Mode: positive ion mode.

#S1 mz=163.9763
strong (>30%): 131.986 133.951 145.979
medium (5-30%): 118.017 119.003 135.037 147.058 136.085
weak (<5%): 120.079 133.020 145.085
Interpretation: Likely inorganic or metal-containing ion. Confidence 0.80. Retention time: 6.9 min.

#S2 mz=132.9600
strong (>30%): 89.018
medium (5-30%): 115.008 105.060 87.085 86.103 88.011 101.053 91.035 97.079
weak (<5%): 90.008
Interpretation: Likely inorganic or metal-containing ion. A better scan would help confirm this. Confidence 0.78. Retention time: 6.9 min.

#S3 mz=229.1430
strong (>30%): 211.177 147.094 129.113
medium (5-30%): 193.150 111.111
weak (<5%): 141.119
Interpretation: Tentative composition C12H21O4+. A better scan would help confirm this. Much of the strong signal is not assigned to this ion. Retention time: 6.9 min.

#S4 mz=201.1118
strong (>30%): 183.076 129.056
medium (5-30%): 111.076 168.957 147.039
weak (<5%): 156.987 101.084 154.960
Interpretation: Tentative composition C10H17O4+. A better scan would help confirm this. Much of the strong signal is not assigned to this ion. Retention time: 6.9 min.

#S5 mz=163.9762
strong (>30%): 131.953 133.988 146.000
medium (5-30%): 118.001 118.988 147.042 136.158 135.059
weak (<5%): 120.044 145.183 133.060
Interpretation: Likely inorganic or metal-containing ion. A better scan would help confirm this. Confidence 0.78. Retention time: 6.9 min.

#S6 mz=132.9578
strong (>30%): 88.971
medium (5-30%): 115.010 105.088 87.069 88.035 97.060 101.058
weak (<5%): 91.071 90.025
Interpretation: Likely inorganic or metal-containing ion. A better scan would help confirm this. Confidence 0.72. Retention time: 6.9 min.

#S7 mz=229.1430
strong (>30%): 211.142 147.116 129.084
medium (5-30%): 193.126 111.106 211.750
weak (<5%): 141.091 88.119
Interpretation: Tentative composition C12H21O4+. A better scan would help confirm this. Much of the strong signal is not assigned to this ion. Retention time: 6.9 min.

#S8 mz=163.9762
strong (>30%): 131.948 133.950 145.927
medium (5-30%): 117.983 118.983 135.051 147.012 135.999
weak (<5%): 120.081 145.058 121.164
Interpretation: Likely inorganic or metal-containing ion. Confidence 0.80. Retention time: 6.9 min.

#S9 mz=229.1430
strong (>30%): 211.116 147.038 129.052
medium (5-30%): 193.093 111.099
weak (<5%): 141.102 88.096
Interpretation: Tentative composition C12H21O4+. A better scan would help confirm this. Much of the strong signal is not assigned to this ion. Retention time: 6.9 min.

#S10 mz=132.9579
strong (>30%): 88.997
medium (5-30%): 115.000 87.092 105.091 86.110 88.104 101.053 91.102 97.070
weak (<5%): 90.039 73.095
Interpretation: Likely inorganic or metal-containing ion. A better scan would help confirm this. Confidence 0.77. Retention time: 6.9 min.

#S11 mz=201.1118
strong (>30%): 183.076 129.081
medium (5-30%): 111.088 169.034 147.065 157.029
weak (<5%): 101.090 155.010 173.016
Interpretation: Tentative composition C10H17O4+. A better scan would help confirm this. Much of the strong signal is not assigned to this ion. Retention time: 6.9 min.

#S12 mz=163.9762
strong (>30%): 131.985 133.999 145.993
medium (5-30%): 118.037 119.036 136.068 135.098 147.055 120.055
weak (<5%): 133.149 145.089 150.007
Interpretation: Likely inorganic or metal-containing ion. A better scan would help confirm this. Confidence 0.78. Retention time: 6.9 min.

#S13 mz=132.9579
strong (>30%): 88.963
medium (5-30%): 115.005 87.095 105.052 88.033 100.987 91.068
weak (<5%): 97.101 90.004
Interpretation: Likely inorganic or metal-containing ion. Confidence 0.80. Retention time: 7.0 min.

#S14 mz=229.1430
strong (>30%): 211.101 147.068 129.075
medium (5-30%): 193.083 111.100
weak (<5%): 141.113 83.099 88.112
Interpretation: Tentative composition C12H21O4+. A better scan would help confirm this. Much of the strong signal is not assigned to this ion. Retention time: 7.0 min.

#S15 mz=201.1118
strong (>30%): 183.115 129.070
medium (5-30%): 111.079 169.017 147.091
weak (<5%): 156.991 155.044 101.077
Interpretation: Tentative composition C10H17O4+. A better scan would help confirm this. Confidence 0.72. Retention time: 7.0 min.
Assigned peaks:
m/z 111.079 C7H11O+
m/z 129.070 C10H9+

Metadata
Sample origin: Homo sapiens
Instrument: LTQ Orbitrap Velos (Thermo Scientific)
Preparation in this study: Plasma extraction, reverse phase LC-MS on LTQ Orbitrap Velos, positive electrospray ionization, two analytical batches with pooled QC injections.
Material: maternal plasma
Study: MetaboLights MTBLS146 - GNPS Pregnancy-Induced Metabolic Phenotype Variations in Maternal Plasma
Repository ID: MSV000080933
